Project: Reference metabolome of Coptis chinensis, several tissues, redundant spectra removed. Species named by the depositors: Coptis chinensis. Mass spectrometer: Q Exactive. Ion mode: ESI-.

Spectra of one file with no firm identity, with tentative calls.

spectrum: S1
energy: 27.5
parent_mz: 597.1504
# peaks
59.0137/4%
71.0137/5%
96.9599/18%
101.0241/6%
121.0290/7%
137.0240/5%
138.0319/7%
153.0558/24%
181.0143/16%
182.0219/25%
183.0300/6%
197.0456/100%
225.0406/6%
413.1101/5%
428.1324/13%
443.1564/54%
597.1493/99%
Fragments with one fitting formula: 153.0558 C8H9O3-, 101.0241 C4H5O3-.

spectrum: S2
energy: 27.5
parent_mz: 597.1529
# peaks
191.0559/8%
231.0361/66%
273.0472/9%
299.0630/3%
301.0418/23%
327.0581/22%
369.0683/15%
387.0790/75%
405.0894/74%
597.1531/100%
Mass differences fit C12H20O10 to 273.0472. Tentative formulas, best first: C20H29N4O17-, score 0.22.

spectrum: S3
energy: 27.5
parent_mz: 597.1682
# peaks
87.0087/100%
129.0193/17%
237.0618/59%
Fragments with one fitting formula: 87.0087 C3H3O3-. Tentative formulas, best first: C24H29N4O14-, score 0.18.

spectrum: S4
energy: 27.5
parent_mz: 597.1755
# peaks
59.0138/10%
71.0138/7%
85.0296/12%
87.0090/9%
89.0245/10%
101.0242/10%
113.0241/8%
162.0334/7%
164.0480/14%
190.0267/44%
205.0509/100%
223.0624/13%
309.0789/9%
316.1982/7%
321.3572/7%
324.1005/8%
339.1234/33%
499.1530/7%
Fragments with one fitting formula: 113.0241 C5H5O3-, 101.0242 C4H5O3-, 89.0245 C3H5O3-, 87.0090 C3H3O3-, 85.0296 C4H5O2-, 71.0138 C3H3O2-, 59.0138 C2H3O2-.

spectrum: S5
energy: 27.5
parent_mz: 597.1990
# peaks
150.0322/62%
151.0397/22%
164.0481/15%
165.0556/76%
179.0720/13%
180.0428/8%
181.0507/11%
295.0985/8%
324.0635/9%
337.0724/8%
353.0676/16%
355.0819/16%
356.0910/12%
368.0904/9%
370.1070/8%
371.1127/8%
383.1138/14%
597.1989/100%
Tentative formulas, best first: C31H33O12-, score 0.40.

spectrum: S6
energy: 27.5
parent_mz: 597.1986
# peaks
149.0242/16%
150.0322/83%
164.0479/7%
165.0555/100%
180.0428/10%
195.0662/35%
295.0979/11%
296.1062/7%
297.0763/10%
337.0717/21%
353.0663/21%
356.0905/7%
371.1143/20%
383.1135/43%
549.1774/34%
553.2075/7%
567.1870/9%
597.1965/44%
Tentative formulas, best first: C31H33O12-, score 0.85. Top candidate: [M-H]- of C31H34O12. Under C31H33O12-: assigned ions: 567.1870 C30H31O11-, 553.2075 C30H33O10-, 549.1774 C30H29O10-, 383.1135 C21H19O7-, 371.1143 C20H19O7-, 353.0663 C19H13O7-, 337.0717 C19H13O6-, 297.0763 C17H13O5-, 295.0979 C18H15O4-, 195.0662 C10H11O4-, 165.0555 C9H9O3-, 149.0242 C8H5O3-.

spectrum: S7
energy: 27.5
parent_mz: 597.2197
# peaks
59.0138/35% C2H3O2-
146.0373/5%
149.0240/12% C8H5O3-
150.0321/17% C8H6O3-•
164.0480/16% C9H8O3-•
165.0556/57% C9H9O3-
179.0713/15% C10H11O3-
195.0663/22% C10H11O4-
312.1007/40% C18H16O5-•
327.1238/93% C19H19O5-
375.1450/100% C20H23O7-
[M+CH3COO]- of C26H34O12; a weak lead is Citrusin A, COc1cc(C=CCO)ccc1OC(CO)C(O)c1ccc(OC2OC(CO)C(O)C(O)C2O)c(OC)c1 or something close to it. Class: Lignan glycosides.
Structure candidates for C26H34O12 [M+CH3COO]-, most likely first: Citrusin A, COc1cc(C=CCO)ccc1OC(CO)C(O)c1ccc(OC2OC(CO)C(O)C(O)C2O)c(OC)c1, p=52% | COc1ccc(C=CCO)cc1OC(CO)C(O)c1ccc(OC2OC(CO)C(O)C(O)C2O)c(OC)c1, p=8% | COc1cc(C(O)C(CO)Oc2ccc(C=CCOC3OC(CO)C(O)C(O)C3O)cc2OC)ccc1O, p=3% | other, p=37%

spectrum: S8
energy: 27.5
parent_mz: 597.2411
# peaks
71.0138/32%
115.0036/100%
Fragments with one fitting formula: 115.0036 C4H3O4-, 71.0138 C3H3O2-.

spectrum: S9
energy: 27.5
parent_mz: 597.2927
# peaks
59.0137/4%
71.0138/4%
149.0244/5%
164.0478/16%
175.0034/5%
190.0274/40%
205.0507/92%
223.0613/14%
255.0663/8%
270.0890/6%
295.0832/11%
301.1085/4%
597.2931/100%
Tentative formulas, best first: C30H45O12-, score 0.53. Top candidate: [M-H]- of C30H46O12. Under C30H45O12-: fragment formulas: 301.1085 C17H17O5-, 295.0832 C14H15O7-, 255.0663 C15H11O4-, 223.0613 C11H11O5-, 205.0507 C11H9O4-, 149.0244 C8H5O3-, 71.0138 C3H3O2-, 59.0137 C2H3O2-.

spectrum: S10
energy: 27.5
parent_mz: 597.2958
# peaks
71.0137/3% C3H3O2-
78.9858/3% CH3O2S-
79.9573/3%
80.9651/34% HO3S-
94.9807/8% CH3O3S-
101.0245/1% C4H5O3-
106.9810/1% C2H3O3S-
125.0242/4% C6H5O3-
134.9756/4% C3H3O4S-
136.9913/1% C3H5O4S-
148.9914/5% C4H5O4S-
152.9864/6% C3H5O5S-
164.9865/16% C4H5O5S-
206.9968/2% C6H7O6S-
225.0079/25% C6H9O7S-
299.0445/5% C9H15O9S-
597.2960/100% C27H49O12S- (precursor)
Probably SQDG 18:0, C27H50O12S, as [M-H]-.

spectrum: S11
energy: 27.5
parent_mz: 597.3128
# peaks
59.0138/11% C2H3O2-
71.0137/8% C3H3O2-
73.0294/3% C3H5O2-
75.0086/15% C2H3O3-
85.0294/4% C4H5O2-
89.0246/7% C3H5O3-
101.0244/11% C4H5O3-
113.0242/7% C5H5O3-
273.2079/5% C15H29O4-
306.0422/4%
307.0444/5%
322.0697/2% C15H14O8-•
336.0901/3%
337.0917/5%
435.2599/16% C21H39O9-
499.1437/3%
553.2685/5%
597.3157/100% C27H49O14- (precursor)
Ion formula probably C27H49O14-.

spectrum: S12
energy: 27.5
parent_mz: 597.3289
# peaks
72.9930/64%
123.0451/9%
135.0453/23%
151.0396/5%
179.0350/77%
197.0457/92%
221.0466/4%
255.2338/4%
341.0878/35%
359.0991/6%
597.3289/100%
Tentative formulas, best first: C31H49O11-, score 0.81. Under C31H49O11-: main product ions: 359.0991 C15H19O10-, 341.0878 C15H17O9-, 255.2338 C16H31O2-, 221.0466 C11H9O5-, 197.0457 C9H9O5-, 179.0350 C9H7O4-, 151.0396 C8H7O3-, 135.0453 C8H7O2-, 123.0451 C7H7O2-, 72.9930 C2HO3-.

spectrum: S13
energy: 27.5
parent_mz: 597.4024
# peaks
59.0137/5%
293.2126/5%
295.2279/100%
Tentative formulas, best first: C33H57O9-, score 0.21.

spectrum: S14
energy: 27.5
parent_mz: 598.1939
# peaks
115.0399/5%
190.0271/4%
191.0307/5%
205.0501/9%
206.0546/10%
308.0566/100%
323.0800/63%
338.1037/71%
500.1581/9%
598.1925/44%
Fragments with one fitting formula: 115.0399 C5H7O3-.

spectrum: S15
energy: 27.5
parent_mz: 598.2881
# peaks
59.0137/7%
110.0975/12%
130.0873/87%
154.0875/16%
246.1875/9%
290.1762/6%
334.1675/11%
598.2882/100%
Tentative formulas, best first: C29H44NO12-, score 0.57. Under C29H44NO12-: main product ions: 334.1675 C18H24NO5-, 290.1762 C17H24NO3-, 246.1875 C16H24NO-, 154.0875 C8H12NO2-, 130.0873 C6H12NO2-, 110.0975 C7H12N-, 59.0137 C2H3O2-.

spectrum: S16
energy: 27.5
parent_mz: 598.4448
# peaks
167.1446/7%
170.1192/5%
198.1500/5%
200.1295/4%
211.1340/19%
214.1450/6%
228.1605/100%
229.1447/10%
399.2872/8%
Tentative formulas, best first: C30H65NO8P-, score 0.79; C32H60N3O7-, score 0.09. Under C30H65NO8P-: peaks explained: 399.2872 C19H44O6P-, 229.1447 C12H21O4-, 228.1605 C12H22NO3-, 214.1450 C11H20NO3-, 211.1340 C12H19O3-, 200.1295 C10H18NO3-, 198.1500 C11H20NO2-, 170.1192 C9H16NO2-, 167.1446 C11H19O-.

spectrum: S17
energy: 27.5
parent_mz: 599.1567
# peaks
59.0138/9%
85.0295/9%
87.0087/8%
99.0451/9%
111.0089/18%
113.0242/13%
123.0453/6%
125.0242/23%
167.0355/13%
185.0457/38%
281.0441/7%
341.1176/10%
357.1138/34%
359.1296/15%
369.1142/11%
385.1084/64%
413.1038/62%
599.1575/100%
Tentative formulas, best first: C33H27O11-, score 0.86. Top candidate: [M-H]- of C33H28O11. Under C33H27O11-: fragments: 413.1038 C25H17O6-, 385.1084 C24H17O5-, 369.1142 C24H17O4-, 359.1296 C23H19O4-, 357.1138 C23H17O4-, 341.1176 C23H17O3-, 185.0457 C8H9O5-, 167.0355 C8H7O4-, 125.0242 C6H5O3-, 123.0453 C7H7O2-, 113.0242 C5H5O3-, 111.0089 C5H3O3-, 99.0451 C5H7O2-, 87.0087 C3H3O3-, 85.0295 C4H5O2-, 59.0138 C2H3O2-.

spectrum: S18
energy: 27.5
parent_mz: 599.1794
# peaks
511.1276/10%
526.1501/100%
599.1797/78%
Tentative formulas, best first: C27H35O13S-, score 0.35.

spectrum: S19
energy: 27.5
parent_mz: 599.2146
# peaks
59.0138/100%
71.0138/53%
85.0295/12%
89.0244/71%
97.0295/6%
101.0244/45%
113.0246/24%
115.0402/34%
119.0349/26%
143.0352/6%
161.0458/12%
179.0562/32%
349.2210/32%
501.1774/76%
Tentative formulas, best first: C31H35O12-, score 0.53. Top candidate: [M-H]- of C31H36O12. Under C31H35O12-: main product ions: 501.1774 C26H29O10-, 179.0562 C6H11O6-, 161.0458 C6H9O5-, 143.0352 C6H7O4-, 119.0349 C4H7O4-, 115.0402 C5H7O3-, 113.0246 C5H5O3-, 101.0244 C4H5O3-, 97.0295 C5H5O2-, 89.0244 C3H5O3-, 85.0295 C4H5O2-, 71.0138 C3H3O2-, 59.0138 C2H3O2-.

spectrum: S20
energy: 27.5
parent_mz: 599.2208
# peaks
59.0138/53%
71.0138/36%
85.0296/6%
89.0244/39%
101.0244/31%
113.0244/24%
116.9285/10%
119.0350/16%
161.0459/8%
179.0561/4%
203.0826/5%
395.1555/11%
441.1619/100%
Tentative formulas, best first: C24H39O17-, score 0.58; C25H35N4O13-, score 0.08. Under C24H39O17-: peaks explained: 441.1619 C17H29O13-, 395.1555 C16H27O11-, 179.0561 C6H11O6-, 161.0459 C6H9O5-, 119.0350 C4H7O4-, 113.0244 C5H5O3-, 101.0244 C4H5O3-, 89.0244 C3H5O3-, 85.0296 C4H5O2-, 71.0138 C3H3O2-, 59.0138 C2H3O2-.

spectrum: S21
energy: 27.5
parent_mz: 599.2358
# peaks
59.0139/100% C2H3O2-
101.0245/9% C4H5O3-
161.1337/15% C12H17-
187.1131/27% C13H15O-
205.1235/21% C13H17O2-
253.1331/7%
257.1286/4%
263.1143/14% C11H19O7-
451.2355/31% C24H35O8-
495.2201/10%
555.2448/62% C27H39O12- (loss of CO2)
Likely formula C28H40O14 ([M-H]-, ion C28H39O14-).

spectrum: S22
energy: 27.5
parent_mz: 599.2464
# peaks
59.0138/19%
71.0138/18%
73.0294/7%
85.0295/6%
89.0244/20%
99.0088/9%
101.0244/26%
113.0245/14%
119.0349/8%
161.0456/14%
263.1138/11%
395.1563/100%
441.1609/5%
Tentative formulas, best first: C25H44O14P-, score 0.72; C27H39N2O13-, score 0.27. Under C25H44O14P-: fragments: 395.1563 C16H27O11-, 263.1138 C11H19O7-, 161.0456 C6H9O5-, 119.0349 C4H7O4-, 113.0245 C5H5O3-, 101.0244 C4H5O3-, 99.0088 C4H3O3-, 89.0244 C3H5O3-, 85.0295 C4H5O2-, 73.0294 C3H5O2-, 71.0138 C3H3O2-, 59.0138 C2H3O2-.

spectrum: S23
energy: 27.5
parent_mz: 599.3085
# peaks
59.0138/100% C2H3O2-
71.0139/7% C3H3O2-
101.0244/8% C4H5O3-
479.2656/18% C26H39O8-
497.2760/6% C26H41O9-
539.2866/47% C28H43O10- (loss of C2H4O2)
599.3090/6% C30H47O12- (precursor)
Ion formula probably C30H47O12-.

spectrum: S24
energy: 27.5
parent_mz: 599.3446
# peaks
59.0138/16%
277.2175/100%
Tentative formulas, best first: C31H51O11-, score 0.78; C32H47N4O7-, score 0.18. Under C31H51O11-: main product ions: 277.2175 C18H29O2-, 59.0138 C2H3O2-.

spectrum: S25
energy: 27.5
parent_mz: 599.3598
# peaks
109.0294/13% C6H5O2-
137.0244/100% C7H5O3-
147.0453/32% C9H7O2-
175.0400/42% C10H7O3-
191.0352/10% C10H7O4-
219.0303/4% C11H7O5-
253.2535/5% C17H33O-
255.2334/14% C16H31O2-
267.0659/5% C16H11O4-
299.2590/10% C18H35O3-
311.0560/12% C17H11O6-
461.3276/22% C28H45O5-
471.3115/9% C29H43O5-
581.3488/22% C35H49O7- (loss of H2O)
599.3597/68% C35H51O8- (precursor)
Ion formula probably C35H51O8-.
